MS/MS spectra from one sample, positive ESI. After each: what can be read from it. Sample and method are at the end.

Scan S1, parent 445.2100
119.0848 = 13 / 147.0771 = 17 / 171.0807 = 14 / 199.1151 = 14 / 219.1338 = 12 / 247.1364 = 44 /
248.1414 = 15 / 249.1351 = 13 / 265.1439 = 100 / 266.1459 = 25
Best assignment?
Tentatively dihydrophaseic acid 4-O-glucoside, CC(C=CC1(O)C2(C)COC1(C)CC(OC1OC(CO)C(O)C(O)C1O)C2)=CC(=O)O or a related isomer (C21H32O10, [M+H]+). RT = 147 s

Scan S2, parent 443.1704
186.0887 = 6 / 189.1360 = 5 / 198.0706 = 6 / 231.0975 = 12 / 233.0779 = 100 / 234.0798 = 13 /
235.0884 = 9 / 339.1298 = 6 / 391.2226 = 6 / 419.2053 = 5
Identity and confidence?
Tentative composition C22H28NaO8+. A better scan would help confirm this. Confidence 0.52. RT = 189 s.
Assigned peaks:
- 231.0975 C12H16NaO3+

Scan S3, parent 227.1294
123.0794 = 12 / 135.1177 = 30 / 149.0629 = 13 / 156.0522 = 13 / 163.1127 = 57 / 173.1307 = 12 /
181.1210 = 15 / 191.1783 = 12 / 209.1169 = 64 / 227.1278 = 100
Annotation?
Tentative composition C12H19O4+. RT = 216 s

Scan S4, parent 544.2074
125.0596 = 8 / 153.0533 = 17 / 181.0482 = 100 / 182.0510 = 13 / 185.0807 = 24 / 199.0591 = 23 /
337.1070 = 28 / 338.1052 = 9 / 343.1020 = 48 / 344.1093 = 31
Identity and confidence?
Tentative composition C24H34NO13+. A better scan would help confirm this. Confidence 0.77. RT = 193 s.
Assigned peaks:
- 343.1020 C15H19O9+
- 338.1052 C12H20NO10+
- 337.1070 C13H21O10+
- 199.0591 C9H11O5+
- 185.0807 C9H13O4+
- 181.0482 C9H9O4+
- 153.0533 C8H9O3+
- 125.0596 C7H9O2+
Structure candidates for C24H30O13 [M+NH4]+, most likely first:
- COc1cc(C(=O)OCC2OC(Oc3cc(OC)c(OC)c(OC)c3)C(O)C(O)C2O)cc(OC)c1O, p=0.15
- none of these, p=0.85

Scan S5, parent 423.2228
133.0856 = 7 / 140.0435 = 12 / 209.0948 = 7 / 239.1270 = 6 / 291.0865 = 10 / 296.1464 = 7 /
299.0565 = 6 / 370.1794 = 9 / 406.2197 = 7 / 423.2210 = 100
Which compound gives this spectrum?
Tentative composition C17H36NaO10+. Another ion of the same compound would help confirm this. RT = 136 s

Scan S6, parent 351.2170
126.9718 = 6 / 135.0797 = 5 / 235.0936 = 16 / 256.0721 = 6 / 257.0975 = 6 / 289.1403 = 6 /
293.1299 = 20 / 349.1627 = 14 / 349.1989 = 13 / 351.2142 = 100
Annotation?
Tentative composition C20H31O5+. A better scan would help confirm this. RT = 199 s

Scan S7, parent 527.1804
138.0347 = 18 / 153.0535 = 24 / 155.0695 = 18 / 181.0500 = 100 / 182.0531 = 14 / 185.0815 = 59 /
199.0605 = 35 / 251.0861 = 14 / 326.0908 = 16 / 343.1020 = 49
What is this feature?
Tentative composition C24H31O13+. Confidence 0.58. RT = 187 s.
Assigned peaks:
- 343.1020 C15H19O9+
- 251.0861 C20H11+
- 199.0605 C9H11O5+
- 185.0815 C9H13O4+
- 181.0500 C9H9O4+
- 155.0695 C8H11O3+
- 153.0535 C8H9O3+
Structure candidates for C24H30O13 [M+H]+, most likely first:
- COc1cc(C(=O)OCC2OC(Oc3cc(OC)c(OC)c(OC)c3)C(O)C(O)C2O)cc(OC)c1O, p=0.29
- COc1cc(OC)c(OC2OC(COC(=O)c3cc(OC)c(O)c(OC)c3)C(O)C(O)C2O)c(OC)c1 (in silico), p=0.03
- none of these, p=0.68

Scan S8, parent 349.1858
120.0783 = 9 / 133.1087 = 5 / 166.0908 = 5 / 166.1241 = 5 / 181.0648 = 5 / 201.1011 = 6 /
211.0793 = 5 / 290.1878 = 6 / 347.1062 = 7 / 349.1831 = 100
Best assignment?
Tentative composition C14H30NaO8+. Another ion of the same compound would help confirm this. RT = 137 s

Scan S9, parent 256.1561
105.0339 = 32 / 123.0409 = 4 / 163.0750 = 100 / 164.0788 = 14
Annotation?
Tentative composition C13H22NO4+. A better scan would help confirm this. Confidence 0.66. RT = 237 s.
Assigned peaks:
- 163.0750 C10H11O2+
- 105.0339 C7H5O+

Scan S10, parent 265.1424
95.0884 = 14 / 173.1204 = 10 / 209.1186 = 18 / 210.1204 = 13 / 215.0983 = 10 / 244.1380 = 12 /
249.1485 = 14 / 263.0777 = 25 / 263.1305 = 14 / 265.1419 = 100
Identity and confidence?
Tentative composition C15H21O4+. A better scan would help confirm this. RT = 183 s

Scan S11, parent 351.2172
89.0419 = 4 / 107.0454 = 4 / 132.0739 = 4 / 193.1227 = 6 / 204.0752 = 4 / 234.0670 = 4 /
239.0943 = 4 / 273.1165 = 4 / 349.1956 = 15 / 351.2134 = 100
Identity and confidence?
Tentative composition C18H32NaO5+. Another ion of the same compound would help confirm this. RT = 224 s

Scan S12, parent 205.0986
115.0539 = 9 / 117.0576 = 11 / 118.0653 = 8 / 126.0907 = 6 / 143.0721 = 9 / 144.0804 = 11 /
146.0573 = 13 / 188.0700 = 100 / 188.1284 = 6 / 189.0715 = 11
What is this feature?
C11H13N2O2+; most likely C11H12N2O2 as [M+H]+. No structure assigned. Confidence 0.86. RT = 49 s.
Assigned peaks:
- 188.0700 C11H10NO2+
- 146.0573 C9H8NO+
- 144.0804 C10H10N+
- 118.0653 C8H8N+
- 115.0539 C9H7+
Structure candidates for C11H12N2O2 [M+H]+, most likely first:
- Tryptophan, NC(Cc1c[nH]c2ccccc12)C(=O)O, p=0.10
- 2-(1H-indol-3-ylmethylamino)acetic acid, O=C(O)CNCc1c[nH]c2ccccc12, p=0.07
- none of these, p=0.83

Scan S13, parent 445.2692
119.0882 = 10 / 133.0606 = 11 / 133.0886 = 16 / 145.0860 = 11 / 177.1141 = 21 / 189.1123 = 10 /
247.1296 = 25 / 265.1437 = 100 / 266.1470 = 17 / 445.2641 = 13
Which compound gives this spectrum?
Tentative composition C20H42N2NaO5S+. The call may need more than this one scan. Confidence 0.57. RT = 146 s.
Assigned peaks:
- 445.2641 C20H42N2NaO5S+ (precursor)
- 265.1437 C12H25O4S+
- 247.1296 C10H19N2O5+
- 189.1123 C9H17O4+
- 145.0860 C7H13O3+
- 119.0882 C6H15S+
Structure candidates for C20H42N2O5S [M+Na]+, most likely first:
- CCCCCCCCCCCC(=O)NCCC[N+](C)(C)CC(O)CS(=O)(=O)[O-], p=0.38
- none of these, p=0.62

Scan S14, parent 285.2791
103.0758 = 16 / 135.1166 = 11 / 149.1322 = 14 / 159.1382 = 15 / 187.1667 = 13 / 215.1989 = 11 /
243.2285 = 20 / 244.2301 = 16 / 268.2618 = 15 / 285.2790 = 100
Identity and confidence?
The ion is C18H37O2+. A better scan would help confirm this. RT = 83 s

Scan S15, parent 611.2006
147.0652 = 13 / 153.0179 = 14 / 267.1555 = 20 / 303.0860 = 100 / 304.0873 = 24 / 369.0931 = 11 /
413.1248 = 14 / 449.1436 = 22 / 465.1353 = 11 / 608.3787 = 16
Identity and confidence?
[M+H]+ of C28H34O15; probably Hesperidin, COc1ccc(C2CC(=O)c3c(O)cc(OC4OC(COC5OC(C)C(O)C(O)C5O)C(O)C(O)C4O)cc3O2)cc1O or a near isomer. Class: Flavonoids. Confidence 0.90. RT = 171 s.
Assigned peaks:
- 465.1353 C22H25O11+
- 449.1436 C22H25O10+
- 369.0931 C20H17O7+
- 303.0860 C16H15O6+
- 267.1555 C15H23O4+
- 153.0179 C7H5O4+
- 147.0652 C6H11O4+
Structure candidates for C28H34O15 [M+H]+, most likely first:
- Hesperidin, COc1ccc(C2CC(=O)c3c(O)cc(OC4OC(COC5OC(C)C(O)C(O)C5O)C(O)C(O)C4O)cc3O2)cc1O, p=0.10
- COc1ccc(C2CC(=O)c3c(O)cc(OC4OC(C)C(O)C(O)C4OC4OC(CO)C(O)C(O)C4O)cc3O2)cc1O, p=0.06
- COc1cc(O)cc(C2CC(=O)c3c(O)cc(OC4OC(CO)C(O)C(O)C4OC4OC(C)C(O)C(O)C4O)cc3O2)c1, p=0.05
- Neohesperidin, COc1ccc(C2CC(=O)c3c(O)cc(OC4OC(CO)C(O)C(O)C4OC4OC(C)C(O)C(O)C4O)cc3O2)cc1O, p=0.05
- COc1ccc(C=CC(=O)c2c(O)cc(OC3OC(CO)C(O)C(O)C3OC3OC(C)C(O)C(O)C3O)cc2O)cc1O, p=0.04
- none of these, p=0.70

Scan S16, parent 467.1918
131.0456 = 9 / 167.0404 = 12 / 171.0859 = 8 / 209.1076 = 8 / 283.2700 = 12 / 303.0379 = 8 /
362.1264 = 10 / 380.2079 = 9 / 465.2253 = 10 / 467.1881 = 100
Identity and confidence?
Tentative composition C21H32NaO10+. Another ion of the same compound would help confirm this. RT = 148 s

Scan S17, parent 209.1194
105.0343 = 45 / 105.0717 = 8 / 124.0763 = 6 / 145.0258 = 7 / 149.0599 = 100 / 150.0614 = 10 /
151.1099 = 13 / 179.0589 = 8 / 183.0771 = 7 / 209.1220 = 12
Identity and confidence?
Tentative composition C12H17O3+. Confidence 0.53. RT = 188 s.
Assigned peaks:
- 151.1099 C10H15O+
- 149.0599 C9H9O2+
- 105.0343 C7H5O+
Structure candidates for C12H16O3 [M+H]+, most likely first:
- 2-propoxyethyl benzoate, CCCOCCOC(=O)c1ccccc1, p=0.46
- none of these, p=0.54

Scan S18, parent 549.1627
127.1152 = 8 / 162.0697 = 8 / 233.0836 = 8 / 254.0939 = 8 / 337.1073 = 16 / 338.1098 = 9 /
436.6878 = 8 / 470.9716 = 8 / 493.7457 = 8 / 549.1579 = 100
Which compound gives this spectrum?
Tentative composition C24H30NaO13+. Another ion of the same compound would help confirm this. RT = 192 s

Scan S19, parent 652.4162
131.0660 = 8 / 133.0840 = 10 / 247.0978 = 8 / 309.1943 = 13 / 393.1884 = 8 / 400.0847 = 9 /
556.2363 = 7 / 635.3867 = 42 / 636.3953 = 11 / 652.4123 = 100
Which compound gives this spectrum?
Tentative composition C28H62NO15+. A better scan would help confirm this. Confidence 0.72. RT = 177 s.
Assigned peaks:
- 652.4123 C28H62NO15+ (precursor)
- 635.3867 C28H59O15+
- 133.0840 C6H13O3+

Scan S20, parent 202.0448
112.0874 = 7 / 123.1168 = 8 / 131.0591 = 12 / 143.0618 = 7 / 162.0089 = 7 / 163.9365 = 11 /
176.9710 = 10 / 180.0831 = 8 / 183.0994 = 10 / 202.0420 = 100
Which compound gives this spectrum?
[M+H]+ of C10H7N3S; best candidate, uncertain: Thiabendazole, c1ccc2[nH]c(-c3cscn3)nc2c1. RT = 99 s

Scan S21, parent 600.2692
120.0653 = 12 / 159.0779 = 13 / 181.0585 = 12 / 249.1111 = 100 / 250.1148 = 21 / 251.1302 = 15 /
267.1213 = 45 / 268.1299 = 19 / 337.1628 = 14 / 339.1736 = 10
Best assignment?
[M+NH4]+ of C28H38O13; probably Lyoniresinol 9'-glucoside, COc1cc(C2c3c(cc(OC)c(O)c3OC)CC(CO)C2COC2OC(CO)C(O)C(O)C2O)cc(OC)c1O or a near isomer. Class: Lignan glycosides. Confidence 0.90. RT = 160 s.
Assigned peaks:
- 337.1628 C18H25O6+
- 268.1299 C17H18NO2+
- 267.1213 C14H19O5+
- 249.1111 C14H17O4+
- 159.0779 C11H11O+
Structure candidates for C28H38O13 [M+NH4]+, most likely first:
- Lyoniresinol 9'-glucoside, COc1cc(C2c3c(cc(OC)c(O)c3OC)CC(CO)C2COC2OC(CO)C(O)C(O)C2O)cc(OC)c1O, p=0.34
- Lyoniresinol 9-glucoside, COc1cc(C2c3c(cc(OC)c(O)c3OC)CC(COC3OC(CO)C(O)C(O)C3O)C2CO)cc(OC)c1O, p=0.19
- COc1cc(C2c3c(cc(OC)c(OC)c3O)CC(COC3OC(CO)C(O)C(O)C3O)C2CO)cc(O)c1OC, p=0.10
- COc1cc(C2c3c(cc(OC)c(OC)c3O)CC(CO)C2COC2OC(CO)C(O)C(O)C2O)cc(OC)c1O, p=0.07
- none of these, p=0.30

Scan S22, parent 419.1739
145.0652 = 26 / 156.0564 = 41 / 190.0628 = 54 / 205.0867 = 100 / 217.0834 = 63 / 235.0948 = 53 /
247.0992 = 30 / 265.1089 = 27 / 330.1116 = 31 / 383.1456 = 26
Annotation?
Likely metal adduct ion. Confidence 0.55. RT = 213 s

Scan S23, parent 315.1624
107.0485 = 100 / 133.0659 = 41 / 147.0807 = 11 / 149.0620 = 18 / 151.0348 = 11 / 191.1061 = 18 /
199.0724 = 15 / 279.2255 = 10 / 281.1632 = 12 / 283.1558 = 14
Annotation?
Tentative composition C19H23O4+. Confidence 0.60. RT = 185 s.
Assigned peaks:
- 199.0724 C13H11O2+
- 191.1061 C12H15O2+
- 147.0807 C10H11O+
- 133.0659 C9H9O+
- 107.0485 C7H7O+
Structure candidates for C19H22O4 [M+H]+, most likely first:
- Platyphyllonol, O=C(CCc1ccc(O)cc1)CC(O)CCc1ccc(O)cc1, p=0.21
- none of these, p=0.79

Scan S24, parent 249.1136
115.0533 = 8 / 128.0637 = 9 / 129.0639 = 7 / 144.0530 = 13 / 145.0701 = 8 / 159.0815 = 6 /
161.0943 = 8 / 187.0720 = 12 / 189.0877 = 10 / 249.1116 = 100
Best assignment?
Tentative composition C14H17O4+. A better scan would help confirm this. RT = 159 s

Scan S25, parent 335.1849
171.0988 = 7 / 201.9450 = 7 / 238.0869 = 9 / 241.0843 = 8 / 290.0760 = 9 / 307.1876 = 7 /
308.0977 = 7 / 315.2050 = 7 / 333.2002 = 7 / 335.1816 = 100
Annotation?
Tentative composition C17H28NaO5+. Another ion of the same compound would help confirm this. RT = 227 s

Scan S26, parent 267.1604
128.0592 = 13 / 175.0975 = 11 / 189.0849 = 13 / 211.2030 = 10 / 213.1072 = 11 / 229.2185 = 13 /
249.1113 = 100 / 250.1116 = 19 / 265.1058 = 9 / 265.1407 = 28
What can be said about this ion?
Tentative composition C15H23O4+. A better scan would help confirm this. Some main peaks are unassigned, so the spectrum may be mixed. RT = 155 s

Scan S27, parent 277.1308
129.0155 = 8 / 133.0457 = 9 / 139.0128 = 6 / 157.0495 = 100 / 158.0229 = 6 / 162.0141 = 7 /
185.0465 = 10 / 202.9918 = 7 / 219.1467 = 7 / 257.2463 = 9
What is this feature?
[M+H]+ of C12H20O7; best candidate, uncertain: Triethyl citrate, CCOC(=O)CC(O)(CC(=O)OCC)C(=O)OCC. Class: Carboxylic acids and derivatives. Confidence 0.58. RT = 223 s.
Assigned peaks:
- 157.0495 C7H9O4+
Structure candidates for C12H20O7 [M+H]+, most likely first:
- Triethyl citrate, CCOC(=O)CC(O)(CC(=O)OCC)C(=O)OCC, p=0.58
- none of these, p=0.42

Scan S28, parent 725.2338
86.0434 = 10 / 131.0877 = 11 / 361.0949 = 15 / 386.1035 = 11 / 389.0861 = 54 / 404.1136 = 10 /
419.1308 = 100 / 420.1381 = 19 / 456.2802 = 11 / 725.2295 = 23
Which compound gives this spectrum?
Tentative composition C33H41O18+. A better scan would help confirm this. Confidence 0.79. RT = 230 s.
Assigned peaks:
- 725.2295 C33H41O18+ (precursor)
- 419.1308 C21H23O9+
Structure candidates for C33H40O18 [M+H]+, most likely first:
- Natsudaidain 3-(4-O-3-hydroxy-3-methylglutaroylglucoside), COc1ccc(-c2oc3c(OC)c(OC)c(OC)c(OC)c3c(=O)c2OC2OC(CO)C(OC(=O)CC(C)(O)CC(=O)O)C(O)C2O)cc1OC, p=0.07
- COc1ccc(-c2oc3c(OC)c(OC)c(OC)c(OC)c3c(=O)c2OC2OC(COC(=O)CC(C)(O)CC(=O)O)C(O)C(O)C2O)cc1OC, p=0.03
- none of these, p=0.90

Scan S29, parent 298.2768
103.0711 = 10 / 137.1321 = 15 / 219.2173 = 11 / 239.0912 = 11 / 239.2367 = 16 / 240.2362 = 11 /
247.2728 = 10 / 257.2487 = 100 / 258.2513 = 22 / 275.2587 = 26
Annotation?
Tentative composition C18H36NO2+. A better scan would help confirm this. Confidence 0.80. RT = 93 s.
Assigned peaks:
- 257.2487 C16H33O2+
- 239.2367 C16H31O+
- 137.1321 C10H17+

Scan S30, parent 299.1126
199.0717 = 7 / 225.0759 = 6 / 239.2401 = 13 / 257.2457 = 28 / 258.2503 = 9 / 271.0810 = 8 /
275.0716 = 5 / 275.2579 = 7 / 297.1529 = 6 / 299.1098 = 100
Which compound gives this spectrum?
Tentative composition C12H20NaO7+. Another ion of the same compound would help confirm this. RT = 222 s

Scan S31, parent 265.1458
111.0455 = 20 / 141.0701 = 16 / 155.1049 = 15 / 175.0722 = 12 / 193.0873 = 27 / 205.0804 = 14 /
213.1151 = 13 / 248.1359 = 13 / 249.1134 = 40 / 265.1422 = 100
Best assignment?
Tentative composition C15H21O4+. A better scan would help confirm this. RT = 148 s

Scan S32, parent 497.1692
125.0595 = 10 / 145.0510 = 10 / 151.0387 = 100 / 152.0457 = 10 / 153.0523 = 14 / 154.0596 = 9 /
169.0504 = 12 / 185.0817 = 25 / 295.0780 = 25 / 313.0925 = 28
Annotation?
Tentative composition C23H29O12+. Confidence 0.58. RT = 195 s.
Assigned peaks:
- 313.0925 C14H17O8+
- 295.0780 C14H15O7+
- 185.0817 C9H13O4+
- 169.0504 C8H9O4+
- 153.0523 C8H9O3+
- 151.0387 C8H7O3+
- 125.0595 C7H9O2+
Structure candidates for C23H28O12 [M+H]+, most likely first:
- COc1cc(C(=O)OCC2OC(Oc3cc(OC)c(OC)c(OC)c3)C(O)C(O)C2O)ccc1O, p=0.14
- none of these, p=0.86

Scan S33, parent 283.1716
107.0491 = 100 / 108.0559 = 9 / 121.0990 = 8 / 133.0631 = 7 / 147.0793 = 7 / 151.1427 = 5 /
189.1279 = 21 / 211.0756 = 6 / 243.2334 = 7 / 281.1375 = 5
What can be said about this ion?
Tentative composition C19H23O2+. Confidence 0.70. RT = 212 s.
Assigned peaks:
- 211.0756 C14H11O2+
- 189.1279 C13H17O+
- 147.0793 C10H11O+
- 133.0631 C9H9O+
- 121.0990 C9H13+
- 107.0491 C7H7O+

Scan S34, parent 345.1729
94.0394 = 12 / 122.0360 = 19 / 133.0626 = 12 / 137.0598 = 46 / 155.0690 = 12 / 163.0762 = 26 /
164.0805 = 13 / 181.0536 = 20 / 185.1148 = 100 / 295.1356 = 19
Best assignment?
C20H25O5+; most likely C20H24O5 as [M+H]+. No structure assigned. A better scan would help confirm this. Confidence 0.71. RT = 175 s.
Assigned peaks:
- 185.1148 C10H17O3+
- 163.0762 C10H11O2+
- 155.0690 C8H11O3+
- 137.0598 C8H9O2+
- 133.0626 C9H9O+
Structure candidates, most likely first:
- Secoisolariciresinol, COc1cc(CC(CO)C(CO)Cc2ccc(O)c(OC)c2)ccc1O as [M+H-H2O]+, p=0.19
- 3,4-Divanillyltetrahydrofuran, COc1cc(CC2COCC2Cc2ccc(O)c(OC)c2)ccc1O as [M+H]+, p=0.07
- none of these, p=0.74

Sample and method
Sample origin: Homo sapiens
Instrument: maXis
Material: skin swab
Data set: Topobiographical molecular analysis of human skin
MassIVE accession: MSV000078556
